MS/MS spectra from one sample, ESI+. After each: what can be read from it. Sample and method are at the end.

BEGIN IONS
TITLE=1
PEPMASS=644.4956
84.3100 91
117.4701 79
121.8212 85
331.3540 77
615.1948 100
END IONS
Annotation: Best ion formula, uncertain: C32H70NO11+. This scan alone may not settle the call. Much of the strong signal is not assigned to this ion. It comes off at 12.4 min. Energy setting: 30.

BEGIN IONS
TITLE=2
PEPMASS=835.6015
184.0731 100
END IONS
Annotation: A weak lead: PC 40:6, C48H84NO8P, [M+H]+. What was isolated is the M+1 isotope of that ion. It comes off at 12.5 min. Energy setting: 30.

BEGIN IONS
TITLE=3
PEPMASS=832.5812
146.9819 22 C2H5NaO4P+
184.0731 100
185.0764 22
186.0798 4
200.0581 3
352.3228 3
606.0294 3
627.5374 6
648.0836 3
649.5154 24
706.6639 3
773.5131 5
832.5923 6
END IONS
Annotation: Best ion formula, uncertain: C46H84NNaO8P+. The spectrum may be mixed. It comes off at 12.5 min. Energy setting: 30.

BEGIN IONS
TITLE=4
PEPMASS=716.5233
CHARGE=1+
384.3138 13
575.5037 100 C37H67O4+ (C2H8NO4P lost)
690.0248 13
END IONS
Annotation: Ion formula C39H75NO8P+; adduct and structure open. This scan alone may not settle the call. It comes off at 12.5 min. Energy setting: 30.

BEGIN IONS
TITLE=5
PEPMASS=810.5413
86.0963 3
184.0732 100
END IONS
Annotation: Best ion formula, uncertain: C43H82KNO8P+. The spectrum may be mixed. It comes off at 12.6 min. Energy setting: 30.

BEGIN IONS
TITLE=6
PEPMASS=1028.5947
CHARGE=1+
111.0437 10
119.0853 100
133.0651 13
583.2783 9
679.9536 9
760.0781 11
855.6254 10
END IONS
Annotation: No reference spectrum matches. No formula scored well. Low-mass fragments fit 119.0853 C9H11+, 111.0437 C6H7O2+. It comes off at 12.6 min. Energy setting: 30.

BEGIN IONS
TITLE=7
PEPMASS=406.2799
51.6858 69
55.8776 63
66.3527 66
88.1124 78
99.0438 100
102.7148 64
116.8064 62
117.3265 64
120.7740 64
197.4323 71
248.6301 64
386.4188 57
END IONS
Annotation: Best ion formula, uncertain: C20H40NO7+. This scan alone may not settle the call. Much of the strong signal is not assigned to this ion. The spectrum may be mixed. It comes off at 12.7 min. Energy setting: 30.

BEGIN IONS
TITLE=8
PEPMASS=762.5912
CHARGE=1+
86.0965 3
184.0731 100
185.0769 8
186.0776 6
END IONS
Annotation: Likely the lipid PC 34:1 (C42H82NO8P, [M+H]+). What was isolated is the M+2 isotope of that ion. It comes off at 12.8 min. Energy setting: 30.

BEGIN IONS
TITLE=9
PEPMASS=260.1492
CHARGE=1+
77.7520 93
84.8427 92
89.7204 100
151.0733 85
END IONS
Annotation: Best ion formula, uncertain: C12H22NO5+. This scan alone may not settle the call. Much of the strong signal is not assigned to this ion. It comes off at 12.8 min. Energy setting: 30.

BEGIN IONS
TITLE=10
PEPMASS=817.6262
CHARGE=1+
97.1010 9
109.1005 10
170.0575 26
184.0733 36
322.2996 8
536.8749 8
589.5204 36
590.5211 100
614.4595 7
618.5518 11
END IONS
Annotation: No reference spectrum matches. No formula scored well. Low-mass fragments fit 109.1005 C8H13+, 97.1010 C7H13+. It comes off at 12.8 min. Energy setting: 30.

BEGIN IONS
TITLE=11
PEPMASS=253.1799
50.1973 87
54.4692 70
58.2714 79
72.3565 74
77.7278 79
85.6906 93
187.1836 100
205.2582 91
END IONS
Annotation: Ion formula C15H25O3+; adduct and structure open. This scan alone may not settle the call. Much of the strong signal is not assigned to this ion. The spectrum may be mixed. It comes off at 12.8 min. Energy setting: 30.

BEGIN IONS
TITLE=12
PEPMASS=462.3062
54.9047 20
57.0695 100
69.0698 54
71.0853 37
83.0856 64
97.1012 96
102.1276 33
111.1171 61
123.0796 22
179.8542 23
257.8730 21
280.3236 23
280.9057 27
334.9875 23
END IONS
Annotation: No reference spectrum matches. Ranked ion formulas (unconfirmed): C23H44NO8+, score 0.81. Under C23H44NO8+: peaks explained: 123.0796 C8H11O+, 111.1171 C8H15+, 97.1012 C7H13+, 83.0856 C6H11+, 71.0853 C5H11+, 69.0698 C5H9+, 57.0695 C4H9+. The spectrum may be mixed. It comes off at 12.9 min. Energy setting: 30.

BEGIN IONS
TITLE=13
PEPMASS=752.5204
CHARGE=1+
95.0856 7 C7H11+
120.9654 32
121.1013 6 C9H13+
159.0135 7
164.0083 65 C2H8NNaO4P+
184.0733 100
325.8044 6
386.8570 6
578.1178 7
590.5225 24
611.4978 10
612.5017 51
613.5161 9 C38H70NaO4+ (C2H6NO4P lost)
710.4861 18
END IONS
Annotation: Best ion formula, uncertain: C40H76NNaO8P+. It comes off at 12.9 min. Energy setting: 30.

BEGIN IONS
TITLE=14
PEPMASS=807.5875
86.0962 8 C5H12N+
130.9287 7
184.0732 100 C5H15NO4P+
591.5330 25 C38H71O4+
675.5795 9 C38H80N2O5P+ (C4H4O5 lost)
END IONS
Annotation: A weak lead: PC 34:2;O2, C42H80NO10P, [M+NH4]+. This scan alone may not settle the call. It comes off at 12.9 min. Energy setting: 30.

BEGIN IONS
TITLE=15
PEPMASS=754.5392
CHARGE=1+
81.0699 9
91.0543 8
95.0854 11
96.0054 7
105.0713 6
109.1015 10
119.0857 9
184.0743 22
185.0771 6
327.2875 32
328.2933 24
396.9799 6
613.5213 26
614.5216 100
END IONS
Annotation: Ion formula C42H77NO8P+; adduct and structure open. This scan alone may not settle the call. It comes off at 12.9 min. Energy setting: 30.

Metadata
Source: Caenorhabditis elegans
Instrument: Thermo Orbitrap ID-X Tribrid
Material: whole worms (day 1 adults)
Method: positive mode lipidomics, C18
Time: day 1 adult
Genotype: wild type
Medium: NGM plates with OP50, 51 mM NaCl
Sample: sample source: C.Elegans tissue
Title: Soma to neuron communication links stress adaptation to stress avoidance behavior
